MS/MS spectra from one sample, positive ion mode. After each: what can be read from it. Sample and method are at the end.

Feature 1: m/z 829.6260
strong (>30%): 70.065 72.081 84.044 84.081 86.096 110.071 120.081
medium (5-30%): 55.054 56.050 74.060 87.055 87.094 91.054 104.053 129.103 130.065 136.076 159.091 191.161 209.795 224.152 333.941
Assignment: By mass alone: 159.091 C10H11N2+, 136.076 C8H10NO+, 130.065 C9H8N+, 129.103 C6H13N2O+, 120.081 C8H10N+, 110.071 C5H8N3+, 91.054 C7H7+, 87.055 C3H7N2O+, 86.096 C5H12N+, 84.081 C5H10N+, 84.044 C4H6NO+, 74.060 C3H8NO+, 72.081 C4H10N+, 70.065 C4H8N+, 56.050 C3H6N+, 55.054 C4H7+. Often a marker: 120.081 (phenylalanine immonium), 110.071 (histidine immonium), 86.096 (leucine or isoleucine immonium); isomers are possible. Eluted at 5.2 min.

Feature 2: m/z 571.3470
strong (>30%): 159.117 [C12H15+] 355.262 373.273 [C24H37O3+ loss of C6H14O7]
medium (5-30%): 81.070 [C6H9+] 85.028 [C4H5O2+] 93.070 [C7H9+] 95.085 [C7H11+] 105.070 [C8H9+] 107.085 [C8H11+] 109.101 [C8H13+] 119.085 [C9H11+] 121.101 [C9H13+] 131.085 [C10H11+] 133.101 [C10H13+] 135.117 [C10H15+] 145.101 [C11H13+] 147.117 [C11H15+] 161.132 [C12H17+] 173.132 [C13H17+] 199.147 [C15H19+] 337.251 391.284 [C24H39O4+ loss of C6H12O6]
Assignment: Ion C30H51O10+, likely [M+H]+ of C30H50O10; structure open. Class: Steroids and steroid derivatives. Eluted at 5.2 min.
Candidates for C30H50O10 [M+H]+, with the chance of each: 0.10 CC(CCC(=O)O)C1CCC2C3C(O)C(O)C4CC(OC5OC(CO)C(O)C(O)C5O)CCC4(C)C3CCC12C; 0.06 CC(CCC(=O)O)C1CCC2C3C(O)C(OC4OC(CO)C(O)C(O)C4O)C4CC(O)CCC4(C)C3CCC12C (in silico); 0.84 other

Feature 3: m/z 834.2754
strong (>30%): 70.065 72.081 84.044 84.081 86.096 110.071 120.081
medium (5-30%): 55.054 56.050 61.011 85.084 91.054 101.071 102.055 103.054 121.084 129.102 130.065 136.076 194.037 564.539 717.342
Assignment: By mass alone: 136.076 C8H10NO+, 130.065 C9H8N+, 129.102 C6H13N2O+, 120.081 C8H10N+, 110.071 C5H8N3+, 103.054 C8H7+, 102.055 C4H8NO2+, 101.071 C4H9N2O+, 91.054 C7H7+, 86.096 C5H12N+, 84.081 C5H10N+, 84.044 C4H6NO+, 72.081 C4H10N+, 70.065 C4H8N+, 56.050 C3H6N+, 55.054 C4H7+. Often a marker: 136.076 (tyrosine immonium), 120.081 (phenylalanine immonium), 110.071 (histidine immonium); isomers are possible. Eluted at 5.2 min.

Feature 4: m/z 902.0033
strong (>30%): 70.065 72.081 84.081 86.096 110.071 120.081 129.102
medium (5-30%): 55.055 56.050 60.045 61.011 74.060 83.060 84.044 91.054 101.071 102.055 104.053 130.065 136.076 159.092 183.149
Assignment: By mass alone: 159.092 C10H11N2+, 136.076 C8H10NO+, 130.065 C9H8N+, 129.102 C6H13N2O+, 120.081 C8H10N+, 110.071 C5H8N3+, 102.055 C4H8NO2+, 101.071 C4H9N2O+, 91.054 C7H7+, 86.096 C5H12N+, 84.081 C5H10N+, 84.044 C4H6NO+, 83.060 C4H7N2+, 74.060 C3H8NO+, 72.081 C4H10N+, 70.065 C4H8N+, 60.045 C2H6NO+, 56.050 C3H6N+, 55.055 C4H7+. Often a marker: 136.076 (tyrosine immonium), 120.081 (phenylalanine immonium), 110.071 (histidine immonium); isomers are possible. Eluted at 5.2 min.

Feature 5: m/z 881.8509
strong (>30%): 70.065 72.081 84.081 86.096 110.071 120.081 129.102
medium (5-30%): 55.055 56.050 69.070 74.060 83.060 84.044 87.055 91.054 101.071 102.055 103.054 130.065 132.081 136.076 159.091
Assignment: By mass alone: 159.091 C10H11N2+, 136.076 C8H10NO+, 132.081 C9H10N+, 130.065 C9H8N+, 129.102 C6H13N2O+, 120.081 C8H10N+, 110.071 C5H8N3+, 103.054 C8H7+, 102.055 C4H8NO2+, 101.071 C4H9N2O+, 91.054 C7H7+, 87.055 C3H7N2O+, 86.096 C5H12N+, 84.081 C5H10N+, 84.044 C4H6NO+, 83.060 C4H7N2+, 74.060 C3H8NO+, 72.081 C4H10N+, 70.065 C4H8N+, 69.070 C5H9+, 56.050 C3H6N+, 55.055 C4H7+. Often a marker: 136.076 (tyrosine immonium), 120.081 (phenylalanine immonium), 110.071 (histidine immonium); isomers are possible. Eluted at 5.3 min.

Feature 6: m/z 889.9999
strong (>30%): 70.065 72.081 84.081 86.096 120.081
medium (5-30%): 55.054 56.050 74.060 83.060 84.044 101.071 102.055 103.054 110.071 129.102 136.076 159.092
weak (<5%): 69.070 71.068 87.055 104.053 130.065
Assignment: By mass alone: 159.092 C10H11N2+, 136.076 C8H10NO+, 129.102 C6H13N2O+, 120.081 C8H10N+, 110.071 C5H8N3+, 103.054 C8H7+, 102.055 C4H8NO2+, 101.071 C4H9N2O+, 86.096 C5H12N+, 84.081 C5H10N+, 84.044 C4H6NO+, 83.060 C4H7N2+, 74.060 C3H8NO+, 72.081 C4H10N+, 70.065 C4H8N+, 56.050 C3H6N+, 55.054 C4H7+. Often a marker: 136.076 (tyrosine immonium), 120.081 (phenylalanine immonium), 110.071 (histidine immonium); isomers are possible. Eluted at 5.3 min.

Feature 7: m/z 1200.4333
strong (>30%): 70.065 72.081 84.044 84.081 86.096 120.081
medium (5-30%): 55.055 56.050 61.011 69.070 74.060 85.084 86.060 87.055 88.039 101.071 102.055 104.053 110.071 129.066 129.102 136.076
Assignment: By mass alone: 136.076 C8H10NO+, 129.102 C6H13N2O+, 129.066 C5H9N2O2+, 120.081 C8H10N+, 110.071 C5H8N3+, 102.055 C4H8NO2+, 101.071 C4H9N2O+, 88.039 C3H6NO2+, 87.055 C3H7N2O+, 86.096 C5H12N+, 86.060 C4H8NO+, 84.081 C5H10N+, 84.044 C4H6NO+, 74.060 C3H8NO+, 72.081 C4H10N+, 70.065 C4H8N+, 69.070 C5H9+, 56.050 C3H6N+, 55.055 C4H7+. Often a marker: 136.076 (tyrosine immonium), 120.081 (phenylalanine immonium), 110.071 (histidine immonium); isomers are possible. Eluted at 5.3 min.

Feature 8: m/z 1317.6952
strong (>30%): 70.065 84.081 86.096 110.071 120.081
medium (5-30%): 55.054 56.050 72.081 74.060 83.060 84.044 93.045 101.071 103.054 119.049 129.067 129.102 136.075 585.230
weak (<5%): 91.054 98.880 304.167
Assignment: By mass alone: 136.075 C8H10NO+, 129.102 C6H13N2O+, 120.081 C8H10N+, 110.071 C5H8N3+, 103.054 C8H7+, 101.071 C4H9N2O+, 93.045 C5H5N2+, 86.096 C5H12N+, 84.081 C5H10N+, 84.044 C4H6NO+, 83.060 C4H7N2+, 74.060 C3H8NO+, 72.081 C4H10N+, 70.065 C4H8N+, 56.050 C3H6N+, 55.054 C4H7+. Often a marker: 136.075 (tyrosine immonium), 120.081 (phenylalanine immonium), 110.071 (histidine immonium); isomers are possible. Eluted at 5.3 min.

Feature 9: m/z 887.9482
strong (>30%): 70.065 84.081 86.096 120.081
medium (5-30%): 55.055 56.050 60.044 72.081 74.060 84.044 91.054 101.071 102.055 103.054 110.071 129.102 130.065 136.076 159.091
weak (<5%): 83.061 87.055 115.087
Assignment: By mass alone: 159.091 C10H11N2+, 136.076 C8H10NO+, 130.065 C9H8N+, 129.102 C6H13N2O+, 120.081 C8H10N+, 110.071 C5H8N3+, 103.054 C8H7+, 102.055 C4H8NO2+, 101.071 C4H9N2O+, 91.054 C7H7+, 86.096 C5H12N+, 84.081 C5H10N+, 84.044 C4H6NO+, 74.060 C3H8NO+, 72.081 C4H10N+, 70.065 C4H8N+, 60.044 C2H6NO+, 56.050 C3H6N+, 55.055 C4H7+. Often a marker: 136.076 (tyrosine immonium), 120.081 (phenylalanine immonium), 110.071 (histidine immonium); isomers are possible. Eluted at 5.3 min.

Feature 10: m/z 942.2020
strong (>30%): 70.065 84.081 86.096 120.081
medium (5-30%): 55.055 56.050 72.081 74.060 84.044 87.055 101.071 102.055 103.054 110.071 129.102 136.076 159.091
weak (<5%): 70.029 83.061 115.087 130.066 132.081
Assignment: By mass alone: 159.091 C10H11N2+, 136.076 C8H10NO+, 129.102 C6H13N2O+, 120.081 C8H10N+, 110.071 C5H8N3+, 103.054 C8H7+, 102.055 C4H8NO2+, 101.071 C4H9N2O+, 87.055 C3H7N2O+, 86.096 C5H12N+, 84.081 C5H10N+, 84.044 C4H6NO+, 74.060 C3H8NO+, 72.081 C4H10N+, 70.065 C4H8N+, 56.050 C3H6N+, 55.055 C4H7+. Often a marker: 136.076 (tyrosine immonium), 120.081 (phenylalanine immonium), 110.071 (histidine immonium); isomers are possible. Eluted at 5.3 min.

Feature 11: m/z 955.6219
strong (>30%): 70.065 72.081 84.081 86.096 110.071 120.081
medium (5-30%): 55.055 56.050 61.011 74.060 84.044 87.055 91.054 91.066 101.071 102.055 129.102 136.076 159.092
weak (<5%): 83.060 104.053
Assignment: By mass alone: 159.092 C10H11N2+, 136.076 C8H10NO+, 129.102 C6H13N2O+, 120.081 C8H10N+, 110.071 C5H8N3+, 102.055 C4H8NO2+, 101.071 C4H9N2O+, 91.054 C7H7+, 87.055 C3H7N2O+, 86.096 C5H12N+, 84.081 C5H10N+, 84.044 C4H6NO+, 74.060 C3H8NO+, 72.081 C4H10N+, 70.065 C4H8N+, 56.050 C3H6N+, 55.055 C4H7+. Often a marker: 136.076 (tyrosine immonium), 120.081 (phenylalanine immonium), 110.071 (histidine immonium); isomers are possible. Eluted at 5.3 min.

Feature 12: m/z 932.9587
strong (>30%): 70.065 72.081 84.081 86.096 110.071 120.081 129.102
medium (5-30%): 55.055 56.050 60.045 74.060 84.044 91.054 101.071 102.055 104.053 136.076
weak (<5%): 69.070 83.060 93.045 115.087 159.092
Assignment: By mass alone: 136.076 C8H10NO+, 129.102 C6H13N2O+, 120.081 C8H10N+, 110.071 C5H8N3+, 102.055 C4H8NO2+, 101.071 C4H9N2O+, 91.054 C7H7+, 86.096 C5H12N+, 84.081 C5H10N+, 84.044 C4H6NO+, 74.060 C3H8NO+, 72.081 C4H10N+, 70.065 C4H8N+, 60.045 C2H6NO+, 56.050 C3H6N+, 55.055 C4H7+. Often a marker: 136.076 (tyrosine immonium), 120.081 (phenylalanine immonium), 110.071 (histidine immonium); isomers are possible. Eluted at 5.3 min.

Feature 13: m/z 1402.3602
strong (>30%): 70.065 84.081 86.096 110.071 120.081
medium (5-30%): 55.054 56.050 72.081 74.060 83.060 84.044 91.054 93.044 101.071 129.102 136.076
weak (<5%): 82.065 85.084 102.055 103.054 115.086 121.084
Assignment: By mass alone: 136.076 C8H10NO+, 129.102 C6H13N2O+, 120.081 C8H10N+, 110.071 C5H8N3+, 101.071 C4H9N2O+, 93.044 C5H5N2+, 91.054 C7H7+, 86.096 C5H12N+, 84.081 C5H10N+, 84.044 C4H6NO+, 83.060 C4H7N2+, 74.060 C3H8NO+, 72.081 C4H10N+, 70.065 C4H8N+, 56.050 C3H6N+, 55.054 C4H7+. Often a marker: 136.076 (tyrosine immonium), 120.081 (phenylalanine immonium), 110.071 (histidine immonium); isomers are possible. Eluted at 5.3 min.

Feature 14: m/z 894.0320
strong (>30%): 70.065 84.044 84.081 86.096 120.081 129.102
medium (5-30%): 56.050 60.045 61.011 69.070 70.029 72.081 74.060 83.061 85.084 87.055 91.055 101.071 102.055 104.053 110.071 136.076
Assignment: By mass alone: 136.076 C8H10NO+, 129.102 C6H13N2O+, 120.081 C8H10N+, 110.071 C5H8N3+, 102.055 C4H8NO2+, 101.071 C4H9N2O+, 91.055 C7H7+, 87.055 C3H7N2O+, 86.096 C5H12N+, 84.081 C5H10N+, 84.044 C4H6NO+, 83.061 C4H7N2+, 74.060 C3H8NO+, 72.081 C4H10N+, 70.065 C4H8N+, 70.029 C3H4NO+, 69.070 C5H9+, 60.045 C2H6NO+, 56.050 C3H6N+. Often a marker: 120.081 (phenylalanine immonium), 110.071 (histidine immonium), 86.096 (leucine or isoleucine immonium); isomers are possible. Eluted at 5.3 min.

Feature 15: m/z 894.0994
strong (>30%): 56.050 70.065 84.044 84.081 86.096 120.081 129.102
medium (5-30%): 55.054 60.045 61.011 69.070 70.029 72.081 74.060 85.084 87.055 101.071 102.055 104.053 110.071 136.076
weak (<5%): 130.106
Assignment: By mass alone: 136.076 C8H10NO+, 129.102 C6H13N2O+, 120.081 C8H10N+, 110.071 C5H8N3+, 102.055 C4H8NO2+, 101.071 C4H9N2O+, 87.055 C3H7N2O+, 86.096 C5H12N+, 84.081 C5H10N+, 84.044 C4H6NO+, 74.060 C3H8NO+, 72.081 C4H10N+, 70.065 C4H8N+, 70.029 C3H4NO+, 69.070 C5H9+, 60.045 C2H6NO+, 56.050 C3H6N+, 55.054 C4H7+. Often a marker: 120.081 (phenylalanine immonium), 110.071 (histidine immonium), 86.096 (leucine or isoleucine immonium); isomers are possible. Eluted at 5.3 min.

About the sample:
Sample origin: Mus musculus
Mass spectrometer: Q Exactive
Study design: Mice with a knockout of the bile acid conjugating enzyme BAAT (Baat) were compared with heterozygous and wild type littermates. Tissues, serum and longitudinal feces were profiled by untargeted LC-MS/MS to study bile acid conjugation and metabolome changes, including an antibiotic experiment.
Extract: 70% methanol
Material: ileum
Dataset: BAAT knockout mouse metabolome
